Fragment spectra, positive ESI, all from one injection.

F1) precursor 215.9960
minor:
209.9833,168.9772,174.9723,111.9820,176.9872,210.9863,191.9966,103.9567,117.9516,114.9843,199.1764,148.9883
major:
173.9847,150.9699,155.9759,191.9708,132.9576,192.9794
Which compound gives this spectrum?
Reads as inorganic or metal-containing ion. Retention time: 90 s.

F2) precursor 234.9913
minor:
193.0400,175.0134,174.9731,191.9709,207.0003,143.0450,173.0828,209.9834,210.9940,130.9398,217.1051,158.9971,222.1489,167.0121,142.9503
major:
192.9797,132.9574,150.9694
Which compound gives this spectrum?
Mass differences fit C2H2O to 192.9797. Formula candidates: C7H7O7S+ (44% of fragment height). Retention time: 90 s.

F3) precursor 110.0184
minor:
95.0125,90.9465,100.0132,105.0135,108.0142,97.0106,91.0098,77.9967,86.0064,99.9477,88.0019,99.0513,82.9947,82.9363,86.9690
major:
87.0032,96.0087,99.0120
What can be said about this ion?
Likely magnesium adduct ion: MgC2H7O2Na+. Retention time: 97 s.

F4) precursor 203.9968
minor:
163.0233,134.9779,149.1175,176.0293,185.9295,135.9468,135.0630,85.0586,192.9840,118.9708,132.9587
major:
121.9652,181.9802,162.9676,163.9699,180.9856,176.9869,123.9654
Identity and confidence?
Mass differences fit HCN to 176.9869. Formula candidates: C6H6NO5S+ (34% of fragment height). Retention time: 93 s.

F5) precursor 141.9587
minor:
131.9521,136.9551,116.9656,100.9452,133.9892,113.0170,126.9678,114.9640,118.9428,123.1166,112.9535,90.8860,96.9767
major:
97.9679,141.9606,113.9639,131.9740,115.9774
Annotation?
Reads as inorganic or metal-containing ion. Retention time: 84 s.

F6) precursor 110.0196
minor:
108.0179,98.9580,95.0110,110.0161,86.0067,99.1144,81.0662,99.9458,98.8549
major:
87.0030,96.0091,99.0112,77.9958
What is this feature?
Likely magnesium adduct ion: MgC2H7O2Na+. Retention time: 99 s.

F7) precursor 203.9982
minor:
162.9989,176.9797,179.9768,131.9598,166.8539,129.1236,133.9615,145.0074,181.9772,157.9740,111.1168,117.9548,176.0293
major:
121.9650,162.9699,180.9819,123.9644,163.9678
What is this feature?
No annotation. Retention time: 87 s.

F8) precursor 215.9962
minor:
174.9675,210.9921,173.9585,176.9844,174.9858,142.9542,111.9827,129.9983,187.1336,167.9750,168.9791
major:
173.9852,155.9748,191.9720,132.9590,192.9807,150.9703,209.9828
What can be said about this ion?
Reads as inorganic or metal-containing ion. Retention time: 92 s.

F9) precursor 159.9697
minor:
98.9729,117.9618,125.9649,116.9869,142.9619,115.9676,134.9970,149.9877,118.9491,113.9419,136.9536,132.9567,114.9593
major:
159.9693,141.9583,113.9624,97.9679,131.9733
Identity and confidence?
Reads as inorganic or metal-containing ion. Retention time: 95 s.

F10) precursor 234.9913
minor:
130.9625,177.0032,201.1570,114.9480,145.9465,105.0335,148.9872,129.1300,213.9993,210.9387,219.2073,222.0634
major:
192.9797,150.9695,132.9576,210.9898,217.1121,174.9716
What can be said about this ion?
Mass differences fit C2H2O to 192.9797, C2H4O2 to 174.9716. Formula candidates: C7H7O7S+ (43% of fragment height). Retention time: 89 s.

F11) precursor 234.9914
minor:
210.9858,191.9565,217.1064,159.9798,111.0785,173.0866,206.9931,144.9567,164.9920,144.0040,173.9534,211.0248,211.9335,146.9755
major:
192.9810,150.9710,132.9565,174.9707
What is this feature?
Mass differences fit C2H2O to 192.9810, C2H4O2 to 174.9707. Retention time: 84 s.

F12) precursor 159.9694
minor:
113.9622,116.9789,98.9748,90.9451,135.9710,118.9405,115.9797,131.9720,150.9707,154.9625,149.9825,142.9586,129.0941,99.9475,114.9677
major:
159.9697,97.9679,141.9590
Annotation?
Reads as inorganic or metal-containing ion. Retention time: 97 s.

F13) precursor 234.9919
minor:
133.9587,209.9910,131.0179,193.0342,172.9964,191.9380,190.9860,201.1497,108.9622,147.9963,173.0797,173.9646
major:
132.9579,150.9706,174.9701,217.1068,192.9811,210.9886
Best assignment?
Mass differences fit C2H2O to 192.9811, C2H4O2 to 174.9701. Retention time: 88 s.

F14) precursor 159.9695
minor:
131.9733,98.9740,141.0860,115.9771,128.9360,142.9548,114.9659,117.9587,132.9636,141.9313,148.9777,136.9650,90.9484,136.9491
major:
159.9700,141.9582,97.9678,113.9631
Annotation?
Reads as inorganic or metal-containing ion. Retention time: 91 s.

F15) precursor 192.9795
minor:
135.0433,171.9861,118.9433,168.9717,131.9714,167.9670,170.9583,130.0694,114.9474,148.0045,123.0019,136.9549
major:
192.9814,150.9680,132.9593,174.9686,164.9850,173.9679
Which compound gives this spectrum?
Mass differences fit H2O to 174.9686, CO to 164.9850, C2H2O to 150.9680, C2H4O2 to 132.9593. Formula candidates: C5H5O6S+ (41% of fragment height). Retention time: 91 s.

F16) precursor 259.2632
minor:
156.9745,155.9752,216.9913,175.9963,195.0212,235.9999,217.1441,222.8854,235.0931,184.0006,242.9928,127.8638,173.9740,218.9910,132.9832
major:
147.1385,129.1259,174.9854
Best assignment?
Tentative composition C16H35O2+. Retention time: 95 s.

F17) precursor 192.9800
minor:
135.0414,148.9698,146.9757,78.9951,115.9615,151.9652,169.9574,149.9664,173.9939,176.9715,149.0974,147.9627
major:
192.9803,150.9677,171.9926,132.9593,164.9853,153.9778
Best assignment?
Mass differences fit CO to 164.9853, CH2O2 to 146.9757, C2H4O2 to 132.9593. Retention time: 92 s.

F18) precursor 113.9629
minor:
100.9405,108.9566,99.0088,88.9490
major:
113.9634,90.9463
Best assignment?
Reads as inorganic or metal-containing ion. Retention time: 98 s.

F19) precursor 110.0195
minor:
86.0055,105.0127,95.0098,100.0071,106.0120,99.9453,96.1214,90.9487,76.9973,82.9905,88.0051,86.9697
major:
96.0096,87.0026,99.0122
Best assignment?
Likely magnesium adduct ion: MgC2H7O2Na+. A better scan would help confirm this. Retention time: 98 s.

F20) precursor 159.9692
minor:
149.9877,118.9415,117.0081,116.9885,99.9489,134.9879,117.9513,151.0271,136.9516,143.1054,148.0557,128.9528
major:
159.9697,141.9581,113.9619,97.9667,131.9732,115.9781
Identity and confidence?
Reads as inorganic or metal-containing ion. Retention time: 98 s.

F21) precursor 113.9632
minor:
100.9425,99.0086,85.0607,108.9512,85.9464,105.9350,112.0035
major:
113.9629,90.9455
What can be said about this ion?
Reads as inorganic or metal-containing ion. A better scan would help confirm this. Retention time: 99 s.

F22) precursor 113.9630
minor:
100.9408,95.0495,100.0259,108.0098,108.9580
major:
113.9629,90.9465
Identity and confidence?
Reads as inorganic or metal-containing ion. A better scan would help confirm this. Retention time: 97 s.

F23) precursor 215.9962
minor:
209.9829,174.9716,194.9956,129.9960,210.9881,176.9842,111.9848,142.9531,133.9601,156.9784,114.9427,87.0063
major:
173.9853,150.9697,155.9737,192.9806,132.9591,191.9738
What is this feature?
Reads as inorganic or metal-containing ion. Retention time: 89 s.

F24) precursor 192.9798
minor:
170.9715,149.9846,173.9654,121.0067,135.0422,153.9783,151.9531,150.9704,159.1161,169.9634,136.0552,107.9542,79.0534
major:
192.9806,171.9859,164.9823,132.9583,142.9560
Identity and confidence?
Mass differences fit C2H2O to 150.9704, C2H4O2 to 132.9583. Retention time: 94 s.

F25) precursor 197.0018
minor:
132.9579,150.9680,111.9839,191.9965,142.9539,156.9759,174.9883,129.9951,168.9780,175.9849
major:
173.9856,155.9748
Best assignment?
Reads as inorganic or metal-containing ion. Retention time: 84 s.

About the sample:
Acquired on: maXis
This injection: run type: blank
Data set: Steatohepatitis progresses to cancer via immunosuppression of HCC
